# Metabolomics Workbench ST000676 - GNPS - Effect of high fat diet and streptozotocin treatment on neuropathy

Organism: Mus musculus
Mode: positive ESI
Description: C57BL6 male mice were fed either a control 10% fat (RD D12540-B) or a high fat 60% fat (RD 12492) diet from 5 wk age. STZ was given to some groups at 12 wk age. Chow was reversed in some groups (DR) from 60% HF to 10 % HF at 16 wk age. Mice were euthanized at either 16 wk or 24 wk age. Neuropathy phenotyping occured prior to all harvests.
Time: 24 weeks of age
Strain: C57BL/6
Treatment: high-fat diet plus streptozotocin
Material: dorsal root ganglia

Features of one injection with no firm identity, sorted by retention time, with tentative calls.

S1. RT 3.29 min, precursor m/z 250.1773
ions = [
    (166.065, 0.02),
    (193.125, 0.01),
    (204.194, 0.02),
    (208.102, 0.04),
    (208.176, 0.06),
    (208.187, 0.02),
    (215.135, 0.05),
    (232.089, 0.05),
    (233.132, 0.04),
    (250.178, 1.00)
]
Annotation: The ion is C13H25NNaO2+. This ion alone may not settle the call.

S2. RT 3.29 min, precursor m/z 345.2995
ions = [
    (57.073, 0.05),
    (71.089, 0.06),
    (81.073, 0.04),
    (83.084, 0.09),
    (85.102, 0.07, "C6H13+"),
    (95.086, 0.04, "C7H11+"),
    (97.101, 0.05, "C7H13+"),
    (109.101, 0.08, "C8H13+"),
    (123.116, 0.08, "C9H15+"),
    (149.058, 0.09),
    (155.041, 0.04),
    (174.997, 0.03),
    (215.022, 0.03),
    (235.239, 0.05),
    (253.253, 0.27, "C17H33O+ (loss of C3H8O3)"),
    (262.983, 0.07),
    (277.213, 0.05),
    (285.166, 0.19),
    (287.314, 0.05),
    (292.059, 0.04),
    (309.246, 0.06),
    (327.080, 0.04),
    (327.288, 1.00, "C20H39O3+ (loss of H2O)"),
    (328.080, 0.47),
    (328.160, 0.03),
    (328.195, 0.03),
    (328.301, 0.04),
    (345.301, 0.39, "C20H41O4+ precursor")
]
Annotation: Tentatively the lipid MG 17:0 (C20H40O4, [M+H]+). This scan alone may not settle the call. (p = 0.58)

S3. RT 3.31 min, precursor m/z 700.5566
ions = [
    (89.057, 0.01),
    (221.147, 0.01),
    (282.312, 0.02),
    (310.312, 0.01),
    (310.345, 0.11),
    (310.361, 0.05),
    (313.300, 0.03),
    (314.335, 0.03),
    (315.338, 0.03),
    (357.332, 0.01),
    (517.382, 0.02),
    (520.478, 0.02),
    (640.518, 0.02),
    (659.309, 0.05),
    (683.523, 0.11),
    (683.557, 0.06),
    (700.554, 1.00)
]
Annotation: Tentative composition C36H78NO11+. This scan alone may not settle the call.

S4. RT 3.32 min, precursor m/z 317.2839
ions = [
    (107.050, 0.21, "C7H7O+"),
    (135.080, 0.24, "C9H11O+"),
    (163.112, 1.00, "C11H15O+"),
    (256.962, 0.03),
    (317.283, 0.10, "C22H37O+ precursor")
]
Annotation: Tentative composition C22H37O+. (p = 0.75)

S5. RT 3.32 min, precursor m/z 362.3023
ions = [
    (57.073, 0.03),
    (71.087, 0.03),
    (95.087, 0.03),
    (97.102, 0.02),
    (253.253, 0.22, "C17H33O+"),
    (271.264, 0.04, "C17H35O2+ (loss of C4H6NNa)"),
    (327.289, 1.00),
    (345.258, 0.02),
    (345.299, 0.75)
]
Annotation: Tentative composition C21H41NNaO2+. This ion alone may not settle the call. (p = 0.86)

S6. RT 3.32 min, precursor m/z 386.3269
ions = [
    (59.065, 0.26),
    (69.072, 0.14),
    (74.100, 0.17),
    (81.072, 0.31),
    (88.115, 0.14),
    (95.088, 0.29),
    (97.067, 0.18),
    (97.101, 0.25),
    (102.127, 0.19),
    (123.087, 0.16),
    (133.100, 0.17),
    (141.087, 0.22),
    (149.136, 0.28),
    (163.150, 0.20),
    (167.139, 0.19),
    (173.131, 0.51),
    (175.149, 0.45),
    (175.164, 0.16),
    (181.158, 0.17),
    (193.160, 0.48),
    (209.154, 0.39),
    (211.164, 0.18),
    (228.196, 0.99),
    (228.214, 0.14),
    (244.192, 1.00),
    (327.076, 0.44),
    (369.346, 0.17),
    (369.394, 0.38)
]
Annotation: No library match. Formula candidates: C22H44NO4+ (48% of fragment height). Assuming C22H44NO4+: fragment formulas: 244.192 C13H26NO3+, 228.196 C13H26NO2+, 209.154 C13H21O2+, 193.160 C13H21O+, 181.158 C12H21O+, 175.149 C13H19+, 173.131 C13H17+, 102.127 C6H16N+, 97.101 C7H13+.

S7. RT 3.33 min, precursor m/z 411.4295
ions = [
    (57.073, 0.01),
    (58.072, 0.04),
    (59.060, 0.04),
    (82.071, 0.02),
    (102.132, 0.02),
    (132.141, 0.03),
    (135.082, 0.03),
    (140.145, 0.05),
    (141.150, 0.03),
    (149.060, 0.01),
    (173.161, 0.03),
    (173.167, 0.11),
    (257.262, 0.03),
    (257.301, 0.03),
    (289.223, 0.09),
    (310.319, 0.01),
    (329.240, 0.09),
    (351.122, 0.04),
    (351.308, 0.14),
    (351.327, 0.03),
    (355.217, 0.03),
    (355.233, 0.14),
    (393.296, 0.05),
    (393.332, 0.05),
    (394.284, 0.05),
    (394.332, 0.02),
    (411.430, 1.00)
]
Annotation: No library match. Formula: undetermined. By mass alone: 140.145 C9H18N+, 59.060 C2H7N2+.

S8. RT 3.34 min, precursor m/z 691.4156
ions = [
    (301.140, 0.28, "C16H22NaO4+"),
    (413.265, 1.00, "C24H38NaO4+"),
    (691.420, 0.37, "C40H60NaO8+ precursor")
]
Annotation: The ion is C40H60NaO8+. This scan alone may not settle the call. (p = 0.92)

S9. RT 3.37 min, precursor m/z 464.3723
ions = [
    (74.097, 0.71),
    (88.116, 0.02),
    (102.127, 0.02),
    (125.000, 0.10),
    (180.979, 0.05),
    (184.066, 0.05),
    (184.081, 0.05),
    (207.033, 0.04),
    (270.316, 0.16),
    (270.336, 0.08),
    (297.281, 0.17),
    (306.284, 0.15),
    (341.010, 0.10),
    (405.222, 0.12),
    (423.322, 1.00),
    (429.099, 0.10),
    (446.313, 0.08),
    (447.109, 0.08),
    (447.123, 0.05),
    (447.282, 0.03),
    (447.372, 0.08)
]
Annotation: Tentative composition C28H50NO4+. This scan alone may not settle the call.

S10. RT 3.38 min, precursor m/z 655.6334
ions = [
    (270.316, 1.00, "C18H40N+"),
    (271.322, 0.02),
    (354.186, 0.03),
    (413.277, 0.03),
    (526.226, 0.03),
    (582.280, 0.02),
    (638.331, 0.69),
    (655.638, 0.69, "C40H83N2O4+ precursor")
]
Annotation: Tentative composition C40H83N2O4+. This ion alone may not settle the call. (p = 0.55)

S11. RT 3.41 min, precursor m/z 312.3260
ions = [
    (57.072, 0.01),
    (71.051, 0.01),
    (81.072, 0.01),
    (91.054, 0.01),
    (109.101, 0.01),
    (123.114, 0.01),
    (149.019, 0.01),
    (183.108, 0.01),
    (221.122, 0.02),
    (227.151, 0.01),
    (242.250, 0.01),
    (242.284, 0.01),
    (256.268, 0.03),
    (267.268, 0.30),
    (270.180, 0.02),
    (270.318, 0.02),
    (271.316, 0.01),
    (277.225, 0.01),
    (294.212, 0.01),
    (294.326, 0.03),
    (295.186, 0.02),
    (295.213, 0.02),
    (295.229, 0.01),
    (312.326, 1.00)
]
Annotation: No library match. Formula candidates: C20H42NO+ (30% of fragment height). Neutral losses: C2H7N to 267.268.

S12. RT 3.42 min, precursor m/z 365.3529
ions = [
    (100.077, 0.01),
    (121.097, 0.01),
    (140.145, 0.02),
    (149.022, 0.02),
    (205.090, 0.01),
    (231.182, 0.01),
    (252.202, 0.03),
    (253.213, 0.02),
    (306.278, 0.02, "C20H36NO+ (loss of C3H9N)"),
    (306.314, 0.01),
    (306.334, 0.02),
    (308.333, 0.22, "C21H42N+ (loss of C2H3NO)"),
    (320.301, 0.04),
    (333.275, 0.03),
    (334.312, 0.10, "C22H40NO+ (loss of CH5N)"),
    (347.322, 0.01),
    (347.338, 0.01),
    (365.352, 1.00, "C23H45N2O+ precursor")
]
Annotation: The ion is C23H45N2O+. This scan alone may not settle the call. (p = 0.95)

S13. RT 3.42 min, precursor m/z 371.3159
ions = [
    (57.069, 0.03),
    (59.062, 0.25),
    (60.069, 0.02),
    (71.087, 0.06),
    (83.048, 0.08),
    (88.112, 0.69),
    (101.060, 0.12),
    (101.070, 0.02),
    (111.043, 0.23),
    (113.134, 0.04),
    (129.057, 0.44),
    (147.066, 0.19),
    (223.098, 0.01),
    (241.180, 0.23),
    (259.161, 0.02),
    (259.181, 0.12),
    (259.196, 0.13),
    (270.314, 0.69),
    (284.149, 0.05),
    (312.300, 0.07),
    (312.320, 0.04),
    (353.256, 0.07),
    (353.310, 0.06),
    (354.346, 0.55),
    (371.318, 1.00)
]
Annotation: Ion C22H43O4+, likely [M+H]+ of C22H42O4; structure open.

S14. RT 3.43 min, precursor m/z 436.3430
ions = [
    (57.075, 0.02),
    (71.090, 0.02),
    (113.063, 0.01),
    (113.135, 0.02),
    (121.033, 0.02),
    (149.023, 0.42, "C8H5O3+"),
    (167.036, 0.08),
    (217.058, 0.03),
    (261.051, 0.05),
    (261.143, 0.04),
    (279.160, 0.08, "C16H23O4+"),
    (342.369, 0.02),
    (348.044, 0.02),
    (376.255, 0.03),
    (377.121, 0.04),
    (377.141, 0.05),
    (391.285, 0.63, "C24H39O4+ (loss of C2H7N)"),
    (395.281, 0.02),
    (401.336, 0.02),
    (418.269, 0.03),
    (419.299, 0.02),
    (419.356, 0.03),
    (419.380, 0.14),
    (436.342, 1.00, "C26H46NO4+ precursor")
]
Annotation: Tentative composition C26H46NO4+. Class: Benzene and substituted derivatives. This scan alone may not settle the call. (p = 0.81).
Structure candidates for C26H42O4 [M+NH4]+, most likely first: Diisononyl phthalate, CC(C)CCCCCCOC(=O)c1ccccc1C(=O)OCCCCCCC(C)C 0.28 | Dinonyl phthalate, CCCCCCCCCOC(=O)c1ccccc1C(=O)OCCCCCCCCC 0.07 | 2-octadecoxycarbonylbenzoic acid, CCCCCCCCCCCCCCCCCCOC(=O)c1ccccc1C(=O)O 0.07 | Octyl decyl phthalate, CCCCCCCCCCOC(=O)c1ccccc1C(=O)OCCCCCCCC 0.05 | other 0.53

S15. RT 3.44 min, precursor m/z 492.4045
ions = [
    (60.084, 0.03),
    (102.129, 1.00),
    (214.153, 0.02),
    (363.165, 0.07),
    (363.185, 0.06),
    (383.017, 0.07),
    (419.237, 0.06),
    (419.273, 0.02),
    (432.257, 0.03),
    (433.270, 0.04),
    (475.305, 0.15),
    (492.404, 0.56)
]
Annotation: Tentative composition C30H54NO4+. This scan alone may not settle the call. (p = 0.80)

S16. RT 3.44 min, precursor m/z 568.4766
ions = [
    (89.060, 0.02),
    (133.086, 0.04),
    (177.111, 0.02),
    (256.292, 0.01),
    (284.295, 0.42, "C18H38NO+"),
    (285.165, 0.04),
    (285.300, 0.38),
    (313.304, 0.02),
    (327.197, 0.04),
    (507.423, 0.01),
    (551.453, 0.36, "C30H63O8+ (loss of NH3)"),
    (566.694, 0.01),
    (568.475, 1.00, "C30H66NO8+ precursor")
]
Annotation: Tentative composition C30H66NO8+. (p = 0.82)

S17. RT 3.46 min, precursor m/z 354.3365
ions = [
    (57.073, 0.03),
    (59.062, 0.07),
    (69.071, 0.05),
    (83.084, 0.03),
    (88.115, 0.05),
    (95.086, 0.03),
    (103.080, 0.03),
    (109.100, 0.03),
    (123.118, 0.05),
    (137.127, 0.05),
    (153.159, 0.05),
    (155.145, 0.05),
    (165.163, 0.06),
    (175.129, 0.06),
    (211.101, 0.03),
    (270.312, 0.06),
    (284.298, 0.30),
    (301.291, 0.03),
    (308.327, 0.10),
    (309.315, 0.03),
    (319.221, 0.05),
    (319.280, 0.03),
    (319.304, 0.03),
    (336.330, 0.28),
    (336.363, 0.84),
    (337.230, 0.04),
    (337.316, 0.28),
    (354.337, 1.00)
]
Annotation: The ion is C22H44NO2+. This scan alone may not settle the call.

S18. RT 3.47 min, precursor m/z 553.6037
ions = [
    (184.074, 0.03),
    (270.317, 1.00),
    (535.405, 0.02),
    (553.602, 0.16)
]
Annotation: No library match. Formula candidates: C36H77N2O+ (55% of fragment height).

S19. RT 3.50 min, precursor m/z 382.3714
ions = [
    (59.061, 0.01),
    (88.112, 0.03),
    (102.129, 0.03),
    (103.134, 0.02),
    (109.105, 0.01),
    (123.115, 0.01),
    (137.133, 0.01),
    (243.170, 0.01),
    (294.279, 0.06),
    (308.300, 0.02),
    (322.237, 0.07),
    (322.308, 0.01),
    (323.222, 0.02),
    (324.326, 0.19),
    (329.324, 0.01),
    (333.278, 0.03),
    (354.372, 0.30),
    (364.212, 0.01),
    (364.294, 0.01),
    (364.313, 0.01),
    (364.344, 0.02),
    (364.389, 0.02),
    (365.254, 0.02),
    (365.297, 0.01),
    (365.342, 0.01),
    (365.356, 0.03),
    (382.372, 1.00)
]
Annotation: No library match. Formula: undetermined. By mass alone: 102.129 C6H16N+, 88.112 C5H14N+.
